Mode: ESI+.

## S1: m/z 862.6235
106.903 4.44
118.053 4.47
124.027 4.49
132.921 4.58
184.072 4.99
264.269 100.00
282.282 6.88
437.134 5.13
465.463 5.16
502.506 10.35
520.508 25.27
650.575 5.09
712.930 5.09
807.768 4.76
A weak lead: Hex2Cer 34:1;O2, C46H87NO13, [M+H]+. This scan alone may not settle the call. Estimated probability 0.67. Eluted at 18.3 min.
Annotated peaks: 264.269 C18H34N+ | 520.508 C34H66NO2+

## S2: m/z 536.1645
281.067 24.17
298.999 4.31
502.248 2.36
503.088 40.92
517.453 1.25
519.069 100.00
Reads as siloxane background ion. This scan alone may not settle the call. Estimated probability 0.93. Eluted at 18.5 min.

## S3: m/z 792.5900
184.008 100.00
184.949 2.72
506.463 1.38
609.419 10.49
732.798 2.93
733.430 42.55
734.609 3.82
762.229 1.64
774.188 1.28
Likely the lipid PC 38:4 (C46H84NO8P, [M+H-H2O]+). This scan alone may not settle the call. Estimated probability 0.71. Eluted at 18.5 min.

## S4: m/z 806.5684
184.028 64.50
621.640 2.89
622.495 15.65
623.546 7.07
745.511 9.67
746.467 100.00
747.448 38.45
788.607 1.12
Ion formula probably C46H81NO8P+. This scan alone may not settle the call. Much of the strong signal is not assigned to this ion. Eluted at 18.6 min.

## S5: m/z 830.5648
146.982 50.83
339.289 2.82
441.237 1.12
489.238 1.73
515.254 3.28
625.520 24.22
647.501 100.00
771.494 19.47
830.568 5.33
C46H82NNaO8P+; most likely C46H82NO8P as [M+Na]+. No structure assigned. Likely class: Glycerophospholipids. Estimated probability 0.78. Eluted at 18.8 min.
Annotated peaks: 146.982 C2H5NaO4P+ | 625.520 C41H69O4+ | 771.494 C43H73NaO8P+ (loss of C3H9N) | 830.568 C46H82NNaO8P+ precursor

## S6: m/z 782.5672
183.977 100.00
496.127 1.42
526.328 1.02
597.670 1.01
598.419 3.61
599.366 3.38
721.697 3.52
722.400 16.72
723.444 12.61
Ion formula probably C44H81NO8P+. This scan alone may not settle the call. Estimated probability 0.79. Eluted at 18.9 min.

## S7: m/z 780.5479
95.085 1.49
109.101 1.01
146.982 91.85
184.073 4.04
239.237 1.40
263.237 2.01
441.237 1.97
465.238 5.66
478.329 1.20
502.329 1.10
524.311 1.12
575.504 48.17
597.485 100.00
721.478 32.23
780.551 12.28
C42H80NNaO8P+; most likely C42H80NO8P as [M+Na]+. No structure assigned. Likely class: Glycerophospholipids. Estimated probability 0.83. Eluted at 19.0 min.
Annotated peaks: 146.982 C2H5NaO4P+ | 465.238 C23H39NaO6P+ | 575.504 C37H67O4+ | 721.478 C39H71NaO8P+ (loss of C3H9N) | 780.551 C42H80NNaO8P+ precursor

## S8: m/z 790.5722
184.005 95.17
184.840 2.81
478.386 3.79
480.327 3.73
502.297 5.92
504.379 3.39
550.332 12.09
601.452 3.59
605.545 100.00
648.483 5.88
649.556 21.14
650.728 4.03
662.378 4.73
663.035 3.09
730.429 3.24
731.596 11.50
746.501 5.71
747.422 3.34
Ion formula probably C46H81NO7P+. This scan alone may not settle the call. Eluted at 19.2 min.

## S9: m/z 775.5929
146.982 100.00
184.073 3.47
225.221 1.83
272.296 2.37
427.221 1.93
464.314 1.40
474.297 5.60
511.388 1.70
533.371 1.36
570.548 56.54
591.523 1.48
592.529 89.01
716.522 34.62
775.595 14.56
Ion formula probably C42H84N2O8P+. Likely class: Glycerophospholipids. This scan alone may not settle the call. Estimated probability 0.79. Eluted at 19.4 min.
Annotated peaks: 474.297 C24H45NO6P+ | 592.529 C37H70NO4+ (loss of C5H14NO4P) | 716.522 C39H75NO8P+ (loss of C3H9N) | 775.595 C42H84N2O8P+ precursor

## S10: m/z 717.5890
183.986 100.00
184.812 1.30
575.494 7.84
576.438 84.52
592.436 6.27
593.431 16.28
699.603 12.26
Ion formula probably C40H82N2O6P+. This scan alone may not settle the call. Eluted at 19.5 min.

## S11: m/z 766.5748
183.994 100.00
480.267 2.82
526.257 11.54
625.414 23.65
Ion formula probably C44H81NO7P+. This scan alone may not settle the call. Estimated probability 0.71. Eluted at 19.6 min.

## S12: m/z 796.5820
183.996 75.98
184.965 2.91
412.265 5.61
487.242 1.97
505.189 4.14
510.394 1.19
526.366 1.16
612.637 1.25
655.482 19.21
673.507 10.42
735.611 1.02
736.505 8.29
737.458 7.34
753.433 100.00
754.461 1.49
Ion formula probably C45H83NO8P+. This scan alone may not settle the call. Much of the strong signal is not assigned to this ion. Eluted at 19.8 min.

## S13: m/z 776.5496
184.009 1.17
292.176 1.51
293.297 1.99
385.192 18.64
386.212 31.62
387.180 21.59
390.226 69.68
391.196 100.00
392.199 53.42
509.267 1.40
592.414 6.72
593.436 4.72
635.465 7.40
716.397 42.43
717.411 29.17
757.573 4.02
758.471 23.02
Ion formula probably C45H77NO7P+. The selected precursor is its M+2 isotope peak. Eluted at 19.8 min.

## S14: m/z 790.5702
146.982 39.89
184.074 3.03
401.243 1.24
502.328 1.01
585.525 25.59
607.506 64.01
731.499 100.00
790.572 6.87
C44H82NNaO7P+; most likely C44H82NO7P as [M+Na]+. No structure assigned. Likely class: Glycerophospholipids. Estimated probability 0.77. Eluted at 20.0 min.
Annotated peaks: 146.982 C2H5NaO4P+ | 585.525 C39H69O3+ | 731.499 C41H73NaO7P+ (loss of C3H9N) | 790.572 C44H82NNaO7P+ precursor

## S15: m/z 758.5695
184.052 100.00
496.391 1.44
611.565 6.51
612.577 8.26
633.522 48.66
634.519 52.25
Ion formula probably C42H81NO8P+. Estimated probability 0.66. Eluted at 20.1 min.
Annotated peaks: 633.522 C36H74O6P+ (loss of C6H7NO2) | 634.519 C35H73NO6P+ (loss of C7H8O2)

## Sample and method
Organism: Homo sapiens
MS platform: LTQ Velos ETD
Run details: method: LC-MS/MS lipidomics positive mode; clinical group: undiagnosed disease network participant (proband or relative); material: blood plasma
Project: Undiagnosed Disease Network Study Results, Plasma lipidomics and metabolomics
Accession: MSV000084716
